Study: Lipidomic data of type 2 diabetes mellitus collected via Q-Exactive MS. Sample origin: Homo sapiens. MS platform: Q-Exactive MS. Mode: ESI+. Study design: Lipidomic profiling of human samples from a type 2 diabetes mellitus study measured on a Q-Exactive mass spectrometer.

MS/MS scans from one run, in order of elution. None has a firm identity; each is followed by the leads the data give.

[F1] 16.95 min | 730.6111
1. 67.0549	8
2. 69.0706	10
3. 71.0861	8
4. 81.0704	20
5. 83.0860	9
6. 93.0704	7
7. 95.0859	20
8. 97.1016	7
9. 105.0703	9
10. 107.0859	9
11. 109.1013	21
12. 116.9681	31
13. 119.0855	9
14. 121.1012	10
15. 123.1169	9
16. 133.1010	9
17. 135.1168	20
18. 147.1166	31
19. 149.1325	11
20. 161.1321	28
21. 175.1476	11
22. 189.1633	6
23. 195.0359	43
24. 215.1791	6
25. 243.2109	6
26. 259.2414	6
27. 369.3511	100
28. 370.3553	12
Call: By mass alone: 149.1325 C11H17+, 135.1168 C10H15+, 133.1010 C10H13+, 123.1169 C9H15+, 121.1012 C9H13+, 119.0855 C9H11+, 109.1013 C8H13+, 107.0859 C8H11+, 105.0703 C8H9+, 97.1016 C7H13+, 95.0859 C7H11+, 93.0704 C7H9+, 83.0860 C6H11+, 81.0704 C6H9+, 71.0861 C5H11+, 69.0706 C5H9+, 67.0549 C5H7+.

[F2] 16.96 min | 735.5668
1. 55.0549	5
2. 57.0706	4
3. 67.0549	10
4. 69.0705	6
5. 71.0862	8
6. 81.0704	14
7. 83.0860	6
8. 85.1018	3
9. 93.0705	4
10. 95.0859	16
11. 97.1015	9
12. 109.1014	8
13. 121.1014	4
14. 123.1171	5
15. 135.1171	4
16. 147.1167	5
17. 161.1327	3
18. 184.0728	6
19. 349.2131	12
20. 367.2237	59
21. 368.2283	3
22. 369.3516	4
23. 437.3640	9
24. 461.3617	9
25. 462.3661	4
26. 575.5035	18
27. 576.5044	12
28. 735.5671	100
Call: By mass alone: 161.1327 C12H17+, 147.1167 C11H15+, 135.1171 C10H15+, 123.1171 C9H15+, 121.1014 C9H13+, 109.1014 C8H13+, 97.1015 C7H13+, 95.0859 C7H11+, 93.0705 C7H9+, 85.1018 C6H13+, 83.0860 C6H11+, 81.0704 C6H9+, 71.0862 C5H11+, 69.0705 C5H9+, 67.0549 C5H7+.

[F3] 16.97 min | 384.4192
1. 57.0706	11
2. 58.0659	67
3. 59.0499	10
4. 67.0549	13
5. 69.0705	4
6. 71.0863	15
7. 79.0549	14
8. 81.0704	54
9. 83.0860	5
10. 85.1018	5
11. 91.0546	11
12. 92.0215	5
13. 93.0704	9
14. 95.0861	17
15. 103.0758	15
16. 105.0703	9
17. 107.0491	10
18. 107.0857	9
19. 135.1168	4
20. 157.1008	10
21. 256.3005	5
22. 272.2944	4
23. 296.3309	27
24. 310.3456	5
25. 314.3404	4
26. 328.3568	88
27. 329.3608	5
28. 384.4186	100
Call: Mass differences fit C4H8 to 328.3568. By mass alone: 107.0857 C8H11+, 107.0491 C7H7O+, 105.0703 C8H9+, 103.0758 C5H11O2+, 95.0861 C7H11+, 93.0704 C7H9+, 91.0546 C7H7+, 85.1018 C6H13+, 83.0860 C6H11+, 81.0704 C6H9+, 79.0549 C6H7+, 69.0705 C5H9+, 67.0549 C5H7+.

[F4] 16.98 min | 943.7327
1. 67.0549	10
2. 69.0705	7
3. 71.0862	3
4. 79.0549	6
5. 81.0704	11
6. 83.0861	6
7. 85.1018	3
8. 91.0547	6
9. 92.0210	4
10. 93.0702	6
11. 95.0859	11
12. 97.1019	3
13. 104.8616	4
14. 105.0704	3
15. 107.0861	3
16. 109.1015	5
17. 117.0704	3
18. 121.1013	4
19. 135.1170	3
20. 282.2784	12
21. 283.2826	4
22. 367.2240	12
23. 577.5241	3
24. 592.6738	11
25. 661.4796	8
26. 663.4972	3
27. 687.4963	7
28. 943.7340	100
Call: By mass alone: 135.1170 C10H15+, 121.1013 C9H13+, 117.0704 C9H9+, 109.1015 C8H13+, 107.0861 C8H11+, 105.0704 C8H9+, 97.1019 C7H13+, 95.0859 C7H11+, 93.0702 C7H9+, 91.0547 C7H7+, 85.1018 C6H13+, 83.0861 C6H11+, 81.0704 C6H9+, 79.0549 C6H7+, 71.0862 C5H11+, 69.0705 C5H9+, 67.0549 C5H7+. Possible markers: 91.0547 (benzyl or tropylium).

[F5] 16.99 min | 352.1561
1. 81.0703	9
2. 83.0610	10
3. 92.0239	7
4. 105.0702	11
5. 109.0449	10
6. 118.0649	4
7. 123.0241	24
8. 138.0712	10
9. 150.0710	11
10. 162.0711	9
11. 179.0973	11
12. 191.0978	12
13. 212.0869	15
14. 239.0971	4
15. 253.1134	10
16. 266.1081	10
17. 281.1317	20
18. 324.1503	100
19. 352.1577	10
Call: By mass alone: 105.0702 C8H9+, 83.0610 C4H7N2+, 81.0703 C6H9+.

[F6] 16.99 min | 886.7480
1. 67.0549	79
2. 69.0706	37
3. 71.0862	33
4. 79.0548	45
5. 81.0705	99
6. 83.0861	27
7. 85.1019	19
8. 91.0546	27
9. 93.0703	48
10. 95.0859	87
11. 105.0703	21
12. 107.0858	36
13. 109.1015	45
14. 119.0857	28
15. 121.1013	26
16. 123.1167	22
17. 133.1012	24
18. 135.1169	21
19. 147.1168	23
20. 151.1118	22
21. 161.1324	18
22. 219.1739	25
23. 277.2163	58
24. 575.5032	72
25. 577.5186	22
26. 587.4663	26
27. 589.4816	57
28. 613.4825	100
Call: Tentative composition C55H100NO7+.
Peak assignments: 613.4825 = C39H65O5+; 577.5186 = C37H69O4+; 575.5032 = C37H67O4+; 277.2163 = C18H29O2+; 161.1324 = C12H17+; 151.1118 = C10H15O+; 147.1168 = C11H15+; 135.1169 = C10H15+; 133.1012 = C10H13+; 123.1167 = C9H15+; 121.1013 = C9H13+; 119.0857 = C9H11+; 109.1015 = C8H13+; 107.0858 = C8H11+; 105.0703 = C8H9+; 95.0859 = C7H11+; 93.0703 = C7H9+; 91.0546 = C7H7+; 85.1019 = C6H13+; 83.0861 = C6H11+; 81.0705 = C6H9+; 79.0548 = C6H7+; 71.0862 = C5H11+; 69.0706 = C5H9+; 67.0549 = C5H7+

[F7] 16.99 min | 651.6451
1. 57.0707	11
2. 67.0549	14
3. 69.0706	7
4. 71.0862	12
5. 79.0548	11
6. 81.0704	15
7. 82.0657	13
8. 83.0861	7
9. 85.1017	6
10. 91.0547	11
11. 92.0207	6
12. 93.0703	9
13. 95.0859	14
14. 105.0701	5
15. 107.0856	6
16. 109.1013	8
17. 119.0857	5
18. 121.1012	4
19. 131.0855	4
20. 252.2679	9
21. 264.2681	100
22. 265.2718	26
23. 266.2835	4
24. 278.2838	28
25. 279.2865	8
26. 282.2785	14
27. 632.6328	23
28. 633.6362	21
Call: The ion is C42H84NO3+. What was isolated is the M+1 isotope of that ion.

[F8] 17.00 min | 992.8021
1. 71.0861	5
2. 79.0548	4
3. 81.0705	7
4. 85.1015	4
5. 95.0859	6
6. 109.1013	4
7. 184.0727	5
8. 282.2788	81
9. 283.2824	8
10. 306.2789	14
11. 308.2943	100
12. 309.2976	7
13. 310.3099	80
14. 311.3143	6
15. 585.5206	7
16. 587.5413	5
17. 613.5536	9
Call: By mass alone: 95.0859 C7H11+, 81.0705 C6H9+.
